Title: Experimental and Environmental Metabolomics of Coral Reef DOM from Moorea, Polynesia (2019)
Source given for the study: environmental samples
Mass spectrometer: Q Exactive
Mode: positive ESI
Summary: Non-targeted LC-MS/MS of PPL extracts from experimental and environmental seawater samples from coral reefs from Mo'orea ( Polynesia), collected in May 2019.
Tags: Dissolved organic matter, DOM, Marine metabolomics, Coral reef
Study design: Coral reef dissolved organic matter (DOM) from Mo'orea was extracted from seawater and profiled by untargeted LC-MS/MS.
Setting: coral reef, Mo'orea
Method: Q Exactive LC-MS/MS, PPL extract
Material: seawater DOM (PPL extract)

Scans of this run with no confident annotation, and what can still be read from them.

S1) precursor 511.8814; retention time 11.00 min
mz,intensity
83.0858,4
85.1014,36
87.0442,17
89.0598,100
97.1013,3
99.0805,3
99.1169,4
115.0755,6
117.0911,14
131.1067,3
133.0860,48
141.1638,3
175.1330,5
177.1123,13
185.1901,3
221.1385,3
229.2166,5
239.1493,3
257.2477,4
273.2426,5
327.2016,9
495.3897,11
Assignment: Low-mass fragments fit 133.0860 C6H13O3+, 117.0911 C6H13O2+, 115.0755 C6H11O2+, 89.0598 C4H9O2+, 87.0442 C4H7O2+, 85.1014 C6H13+. Often a marker: 133.0860 (polyethylene glycol unit), 89.0598 (polyethylene glycol unit); isomers are possible. No confident formula. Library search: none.

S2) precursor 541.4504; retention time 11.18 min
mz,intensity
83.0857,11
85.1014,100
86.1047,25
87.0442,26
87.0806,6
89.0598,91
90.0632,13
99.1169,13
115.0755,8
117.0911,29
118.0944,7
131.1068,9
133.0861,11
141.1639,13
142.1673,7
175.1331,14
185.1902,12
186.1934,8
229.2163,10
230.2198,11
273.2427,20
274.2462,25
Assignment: Ion C28H62NO8+, likely [M+NH4]+ of C28H58O8; structure open. Likely class: Organooxygen compounds. What was isolated is the M+1 isotope of that ion. Estimated probability 0.89.

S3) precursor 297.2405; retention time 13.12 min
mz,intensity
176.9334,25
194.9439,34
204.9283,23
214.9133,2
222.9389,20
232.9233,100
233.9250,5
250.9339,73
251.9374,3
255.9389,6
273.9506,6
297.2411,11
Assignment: Likely inorganic or metal-containing ion. Estimated probability 0.80.
